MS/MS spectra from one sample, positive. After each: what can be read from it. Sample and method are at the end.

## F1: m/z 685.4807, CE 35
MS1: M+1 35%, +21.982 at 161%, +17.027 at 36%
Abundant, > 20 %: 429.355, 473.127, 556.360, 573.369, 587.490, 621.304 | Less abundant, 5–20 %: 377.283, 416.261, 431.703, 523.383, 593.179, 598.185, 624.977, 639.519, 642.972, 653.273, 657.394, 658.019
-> Best ion formula, uncertain: C38H70O8P+. A better scan would help confirm this. Much of the strong signal is not assigned to this ion. Eluted at 2782 s.

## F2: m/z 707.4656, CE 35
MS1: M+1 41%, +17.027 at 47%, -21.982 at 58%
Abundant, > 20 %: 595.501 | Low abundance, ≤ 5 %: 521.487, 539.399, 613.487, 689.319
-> Best ion formula, uncertain: C38H69NaO8P+. Another ion of the same compound would help confirm this. Much of the strong signal is not assigned to this ion. Eluted at 2789 s.

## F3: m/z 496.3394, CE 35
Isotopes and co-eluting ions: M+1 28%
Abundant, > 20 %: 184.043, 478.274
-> Best ion formula, uncertain: C24H51NO7P+. A better scan would help confirm this. Much of the strong signal is not assigned to this ion. Eluted at 2510 s.

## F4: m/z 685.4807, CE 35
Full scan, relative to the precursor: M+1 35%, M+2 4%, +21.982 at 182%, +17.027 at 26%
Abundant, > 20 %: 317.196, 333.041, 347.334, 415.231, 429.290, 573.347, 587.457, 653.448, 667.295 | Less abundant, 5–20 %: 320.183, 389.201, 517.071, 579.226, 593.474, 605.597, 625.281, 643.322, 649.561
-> Best ion formula, uncertain: C38H70O8P+. A better scan would help confirm this. Much of the strong signal is not assigned to this ion. Eluted at 2562 s.

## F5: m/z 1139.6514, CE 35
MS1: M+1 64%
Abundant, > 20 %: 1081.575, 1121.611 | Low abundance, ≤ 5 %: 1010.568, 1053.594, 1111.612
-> [M+K]+ of C60H92N8O11; a weak lead is Aureobasidin A, CCC(C)C1NC(=O)C2CCCN2C(=O)C(Cc2ccccc2)N(C)C(=O)C(Cc2ccccc2)NC(=O)C(C(C)C)N(C)C(=O)C(C(C)CC)OC(=O)C(C(C)(C)O)N(C)C(=O)C(CC(C)C)NC(=O)C(C(C)C)N(C)C1=O or something close to it. Another ion of the same compound would help confirm this. Eluted at 3286 s.

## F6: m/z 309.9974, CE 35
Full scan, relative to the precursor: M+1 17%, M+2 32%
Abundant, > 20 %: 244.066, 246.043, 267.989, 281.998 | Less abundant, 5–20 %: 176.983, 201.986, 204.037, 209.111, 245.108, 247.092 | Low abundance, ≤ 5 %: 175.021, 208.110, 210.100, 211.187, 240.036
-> Likely inorganic or metal-containing ion. A better scan would help confirm this. Eluted at 3314 s.

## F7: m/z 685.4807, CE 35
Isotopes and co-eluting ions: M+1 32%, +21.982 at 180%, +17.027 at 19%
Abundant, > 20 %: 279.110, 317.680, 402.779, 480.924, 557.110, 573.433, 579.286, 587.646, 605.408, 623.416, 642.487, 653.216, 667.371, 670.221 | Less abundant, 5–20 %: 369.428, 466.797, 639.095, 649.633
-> Best ion formula, uncertain: C38H70O8P+. A better scan would help confirm this. Much of the strong signal is not assigned to this ion. Eluted at 2665 s.

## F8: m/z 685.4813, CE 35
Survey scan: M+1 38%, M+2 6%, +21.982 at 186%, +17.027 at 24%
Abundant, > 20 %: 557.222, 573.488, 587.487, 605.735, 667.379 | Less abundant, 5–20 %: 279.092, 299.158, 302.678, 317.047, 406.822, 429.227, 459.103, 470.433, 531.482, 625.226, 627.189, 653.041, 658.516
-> Best ion formula, uncertain: C38H70O8P+. A better scan would help confirm this. Eluted at 2537 s.

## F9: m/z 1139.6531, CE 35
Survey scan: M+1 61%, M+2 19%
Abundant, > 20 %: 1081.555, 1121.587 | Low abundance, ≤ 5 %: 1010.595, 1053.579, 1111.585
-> Best ion formula, uncertain: C60H92KN8O11+. Another ion of the same compound would help confirm this. Much of the strong signal is not assigned to this ion. Eluted at 2932 s.

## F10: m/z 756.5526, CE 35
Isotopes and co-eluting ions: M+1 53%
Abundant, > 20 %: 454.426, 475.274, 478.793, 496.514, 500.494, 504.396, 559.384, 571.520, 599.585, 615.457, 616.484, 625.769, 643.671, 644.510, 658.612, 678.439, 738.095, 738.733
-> Best ion formula, uncertain: C42H79NO8P+. Eluted at 2794 s.

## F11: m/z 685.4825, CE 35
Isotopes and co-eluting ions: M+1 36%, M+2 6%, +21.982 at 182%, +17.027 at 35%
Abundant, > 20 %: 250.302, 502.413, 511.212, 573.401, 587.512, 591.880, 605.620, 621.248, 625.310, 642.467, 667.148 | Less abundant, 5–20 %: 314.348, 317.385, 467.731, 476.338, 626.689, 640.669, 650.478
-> Best ion formula, uncertain: C38H70O8P+. A better scan would help confirm this. Much of the strong signal is not assigned to this ion. Eluted at 2713 s.

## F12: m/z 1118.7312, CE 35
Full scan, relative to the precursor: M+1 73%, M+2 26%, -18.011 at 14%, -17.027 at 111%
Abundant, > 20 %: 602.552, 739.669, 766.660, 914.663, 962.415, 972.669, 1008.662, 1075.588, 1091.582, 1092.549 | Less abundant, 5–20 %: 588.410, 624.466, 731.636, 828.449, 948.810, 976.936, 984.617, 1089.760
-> Best ion formula, uncertain: C60H96N9O11+. Another ion of the same compound would help confirm this. Much of the strong signal is not assigned to this ion. Eluted at 2899 s.

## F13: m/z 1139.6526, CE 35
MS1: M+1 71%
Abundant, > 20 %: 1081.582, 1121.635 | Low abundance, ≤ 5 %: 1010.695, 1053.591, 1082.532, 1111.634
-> Likely Aureobasidin A, CCC(C)C1NC(=O)C2CCCN2C(=O)C(Cc2ccccc2)N(C)C(=O)C(Cc2ccccc2)NC(=O)C(C(C)C)N(C)C(=O)C(C(C)CC)OC(=O)C(C(C)(C)O)N(C)C(=O)C(CC(C)C)NC(=O)C(C(C)C)N(C)C1=O or a close isomer (C60H92N8O11, [M+K]+). Another ion of the same compound would help confirm this. Eluted at 2875 s.

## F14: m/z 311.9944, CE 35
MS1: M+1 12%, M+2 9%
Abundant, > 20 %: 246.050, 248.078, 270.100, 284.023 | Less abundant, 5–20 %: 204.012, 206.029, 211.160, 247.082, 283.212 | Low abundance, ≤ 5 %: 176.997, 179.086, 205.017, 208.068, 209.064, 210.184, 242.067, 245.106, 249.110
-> Likely inorganic or metal-containing ion. A better scan would help confirm this. Eluted at 3313 s.

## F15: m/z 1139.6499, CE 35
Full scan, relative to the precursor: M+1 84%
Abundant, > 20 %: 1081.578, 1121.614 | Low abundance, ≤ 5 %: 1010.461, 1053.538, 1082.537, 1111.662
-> [M+K]+ of C60H92N8O11; a weak lead is Aureobasidin A, CCC(C)C1NC(=O)C2CCCN2C(=O)C(Cc2ccccc2)N(C)C(=O)C(Cc2ccccc2)NC(=O)C(C(C)C)N(C)C(=O)C(C(C)CC)OC(=O)C(C(C)(C)O)N(C)C(=O)C(CC(C)C)NC(=O)C(C(C)C)N(C)C1=O or something close to it. Another ion of the same compound would help confirm this. Eluted at 2846 s.

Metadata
Study organism: Brassica oleracea var. capitata
Instrument: LTQ-FT (Thermo Fisher Scientific)
Run details: organism: Brassica oleracea var. capitata; cultivar: Kinkei201gou; tissue: leaf
Data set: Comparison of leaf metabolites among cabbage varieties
